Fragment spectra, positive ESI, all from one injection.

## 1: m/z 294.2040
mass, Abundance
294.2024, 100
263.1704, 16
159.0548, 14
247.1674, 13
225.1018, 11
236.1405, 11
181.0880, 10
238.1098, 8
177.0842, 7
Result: Best ion formula, uncertain: C15H29NNaO3+. Another ion of the same compound would help confirm this. Retention time: 4.7 min.

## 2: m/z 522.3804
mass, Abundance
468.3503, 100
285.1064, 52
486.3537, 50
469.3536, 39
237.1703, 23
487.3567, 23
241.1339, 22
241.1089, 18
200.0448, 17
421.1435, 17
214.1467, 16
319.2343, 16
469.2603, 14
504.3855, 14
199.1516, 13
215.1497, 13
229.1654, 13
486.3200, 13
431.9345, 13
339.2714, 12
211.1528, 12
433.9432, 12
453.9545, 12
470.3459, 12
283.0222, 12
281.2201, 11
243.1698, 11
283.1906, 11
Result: Mass differences fit 3 H2O to 468.3503. Best ion formula, uncertain: C30H52NO6+. Retention time: 4.9 min.

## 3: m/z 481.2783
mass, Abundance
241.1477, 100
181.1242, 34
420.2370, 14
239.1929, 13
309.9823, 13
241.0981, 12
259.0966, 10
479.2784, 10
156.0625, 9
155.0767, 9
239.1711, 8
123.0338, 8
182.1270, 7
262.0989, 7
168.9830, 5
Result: The ion is C26H41O8+. Another ion of the same compound would help confirm this. Much of the strong signal is not assigned to this ion. Retention time: 5.0 min.

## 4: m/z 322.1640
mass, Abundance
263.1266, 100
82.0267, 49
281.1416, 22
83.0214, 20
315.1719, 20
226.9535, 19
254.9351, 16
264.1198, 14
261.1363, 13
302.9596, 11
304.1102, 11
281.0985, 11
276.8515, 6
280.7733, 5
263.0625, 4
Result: Candidate ion formulas, none certain: C17H24NO5+ (score 0.27, explains 39%). Retention time: 5.0 min.

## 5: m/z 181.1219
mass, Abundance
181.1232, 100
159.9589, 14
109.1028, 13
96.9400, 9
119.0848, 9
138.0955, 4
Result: Best ion formula, uncertain: C11H17O2+. Retention time: 5.0 min.

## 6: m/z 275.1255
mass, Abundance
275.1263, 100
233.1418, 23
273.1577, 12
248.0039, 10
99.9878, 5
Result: The ion is C14H20NaO4+. Another ion of the same compound would help confirm this. Retention time: 5.0 min.

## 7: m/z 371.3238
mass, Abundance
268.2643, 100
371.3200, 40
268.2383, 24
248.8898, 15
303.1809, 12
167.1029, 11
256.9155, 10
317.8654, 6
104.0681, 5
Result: Best ion formula, uncertain: C21H43N2O3+. This scan alone may not settle the call. Retention time: 5.2 min.

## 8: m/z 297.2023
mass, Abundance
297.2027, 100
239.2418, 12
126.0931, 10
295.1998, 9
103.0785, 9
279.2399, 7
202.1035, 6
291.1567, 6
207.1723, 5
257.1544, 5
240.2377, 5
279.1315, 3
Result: Best ion formula, uncertain: C15H30NaO4+. Another ion of the same compound would help confirm this. Retention time: 5.8 min.

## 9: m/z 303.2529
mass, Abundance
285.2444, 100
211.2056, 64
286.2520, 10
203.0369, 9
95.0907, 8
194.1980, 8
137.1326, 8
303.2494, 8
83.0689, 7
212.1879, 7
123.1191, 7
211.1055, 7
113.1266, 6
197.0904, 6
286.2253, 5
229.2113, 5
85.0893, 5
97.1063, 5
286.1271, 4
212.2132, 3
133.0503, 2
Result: Mass differences fit H2O to 285.2444. Candidate ion formulas, none certain: C17H35O4+ (score 0.75, explains 44%). Top candidate: [M+H]+ of C17H34O4. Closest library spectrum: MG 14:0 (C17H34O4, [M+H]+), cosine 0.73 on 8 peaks; too weak to name it. Retention time: 6.6 min.

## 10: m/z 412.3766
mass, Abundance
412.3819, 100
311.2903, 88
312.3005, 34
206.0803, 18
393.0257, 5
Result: Best ion formula, uncertain: C25H50NO3+. Retention time: 7.4 min.

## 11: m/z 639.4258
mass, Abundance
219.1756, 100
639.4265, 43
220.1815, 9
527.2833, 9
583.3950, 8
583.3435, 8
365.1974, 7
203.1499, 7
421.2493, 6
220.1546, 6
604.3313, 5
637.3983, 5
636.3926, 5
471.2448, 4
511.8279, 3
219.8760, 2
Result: Best ion formula, uncertain: C39H59O7+. Another ion of the same compound would help confirm this. Retention time: 7.4 min.

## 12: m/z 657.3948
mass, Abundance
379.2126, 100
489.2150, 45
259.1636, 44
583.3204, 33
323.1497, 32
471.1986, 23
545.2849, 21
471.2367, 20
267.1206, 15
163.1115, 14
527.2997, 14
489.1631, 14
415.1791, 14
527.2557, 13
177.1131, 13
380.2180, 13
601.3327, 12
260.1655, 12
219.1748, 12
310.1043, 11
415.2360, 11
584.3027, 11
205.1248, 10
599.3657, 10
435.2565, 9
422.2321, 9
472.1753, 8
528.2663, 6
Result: Mass differences fit C4H8 to 601.3327. Candidate ion formulas, none certain: C33H57N2O11+ (score 0.09, explains 96%). Retention time: 7.9 min.

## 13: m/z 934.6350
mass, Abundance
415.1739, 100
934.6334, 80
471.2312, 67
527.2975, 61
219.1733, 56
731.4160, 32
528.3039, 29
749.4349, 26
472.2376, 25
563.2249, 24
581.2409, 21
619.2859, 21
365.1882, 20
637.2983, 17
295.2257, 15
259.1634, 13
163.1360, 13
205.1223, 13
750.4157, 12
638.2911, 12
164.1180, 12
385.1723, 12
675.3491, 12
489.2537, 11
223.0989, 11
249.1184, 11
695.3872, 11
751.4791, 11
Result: Best ion formula, uncertain: C56H88NO10+. Another ion of the same compound would help confirm this. Retention time: 8.8 min.

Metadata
Source: Staphylococcus aureus
Instrument: maXis
This injection: clinical group: atopic dermatitis; material: bacterial isolate extract; extract: ethyl acetate/methanol 50/50, SPE Oasis HLB
Title: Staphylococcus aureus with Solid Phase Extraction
